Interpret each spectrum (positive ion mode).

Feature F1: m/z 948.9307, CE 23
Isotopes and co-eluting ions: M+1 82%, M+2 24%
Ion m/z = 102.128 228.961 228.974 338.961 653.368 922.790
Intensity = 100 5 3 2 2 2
Best ion formula, uncertain: C61H122NO5+. RT 13.2 min.

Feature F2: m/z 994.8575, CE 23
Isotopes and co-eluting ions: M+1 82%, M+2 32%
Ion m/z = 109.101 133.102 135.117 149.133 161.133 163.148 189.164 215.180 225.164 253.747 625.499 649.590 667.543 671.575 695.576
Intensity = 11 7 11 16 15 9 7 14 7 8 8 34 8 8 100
No formula scored well. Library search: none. RT 13.2 min.

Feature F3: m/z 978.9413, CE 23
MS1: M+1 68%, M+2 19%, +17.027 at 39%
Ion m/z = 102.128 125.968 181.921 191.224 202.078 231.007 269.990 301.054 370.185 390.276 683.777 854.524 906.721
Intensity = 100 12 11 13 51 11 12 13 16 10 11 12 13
Best ion formula, uncertain: C62H124NO6+. RT 13.4 min.

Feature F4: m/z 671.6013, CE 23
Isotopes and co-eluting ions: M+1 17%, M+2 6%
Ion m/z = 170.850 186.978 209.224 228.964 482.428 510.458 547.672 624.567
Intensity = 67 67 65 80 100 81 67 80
The ion is C40H80NO6+. What was isolated is the M+1 isotope of that ion. RT 13.6 min.

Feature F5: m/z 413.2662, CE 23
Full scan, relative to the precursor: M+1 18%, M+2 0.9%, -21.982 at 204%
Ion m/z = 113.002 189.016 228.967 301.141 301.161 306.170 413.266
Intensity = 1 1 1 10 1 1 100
Fragment formulas: 301.141 C16H22NaO4+, 189.016 C8H6NaO4+. [M+Na]+ of C24H38O4; a weak lead is Dioctyl Phthalate, CCCCCCCCOC(=O)c1ccccc1C(=O)OCCCCCCCC or something close to it. Likely class: Benzene and substituted derivatives. RT 13.6 min.
Possible structures for C24H38O4 [M+Na]+ (probability): Dioctyl Phthalate, CCCCCCCCOC(=O)c1ccccc1C(=O)OCCCCCCCC, p=0.61; Diisooctyl phthalate, CC(C)CCCCCOC(=O)c1ccccc1C(=O)OCCCCCC(C)C, p=0.09; CCCCCCCCOC(=O)c1ccccc1C(=O)OCC(C)CC(C)(C)C, p=0.03; something else, p=0.27

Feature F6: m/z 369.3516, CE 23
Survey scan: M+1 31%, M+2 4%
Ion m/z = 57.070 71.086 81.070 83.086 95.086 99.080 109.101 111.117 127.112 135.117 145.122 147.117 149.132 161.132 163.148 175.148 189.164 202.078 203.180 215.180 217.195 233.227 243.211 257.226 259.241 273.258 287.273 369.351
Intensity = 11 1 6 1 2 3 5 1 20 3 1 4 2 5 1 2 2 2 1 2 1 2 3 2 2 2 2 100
Main product ions: 161.132 C12H17+, 109.101 C8H13+, 81.070 C6H9+, 57.070 C4H9+. The ion is C27H45+. RT 13.7 min.

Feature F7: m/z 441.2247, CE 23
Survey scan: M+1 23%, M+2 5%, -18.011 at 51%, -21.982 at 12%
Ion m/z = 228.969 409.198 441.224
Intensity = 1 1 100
Precursor loses CH4O to 409.198. Best ion formula, uncertain: C24H34NaO6+. A better scan would help confirm this. RT 13.7 min.

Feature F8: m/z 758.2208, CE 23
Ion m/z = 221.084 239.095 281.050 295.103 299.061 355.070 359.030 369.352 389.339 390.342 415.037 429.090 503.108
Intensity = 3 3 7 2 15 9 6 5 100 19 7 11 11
Reads as siloxane background ion. The spectrum may be mixed. RT 13.7 min.

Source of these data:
Sample origin: Homo sapiens
MS platform: Thermo Orbitrap Exploris 240
This injection: strain: HFF-hTERT fibroblasts; time: 24 hours post infection; treatment: HCMV infection (TB40/E-GFP); material: cultured fibroblast cells; chromatography: Reversed phase; Phenomenex Kinetex C18 (100 x 2.1mm,2.6um)
Data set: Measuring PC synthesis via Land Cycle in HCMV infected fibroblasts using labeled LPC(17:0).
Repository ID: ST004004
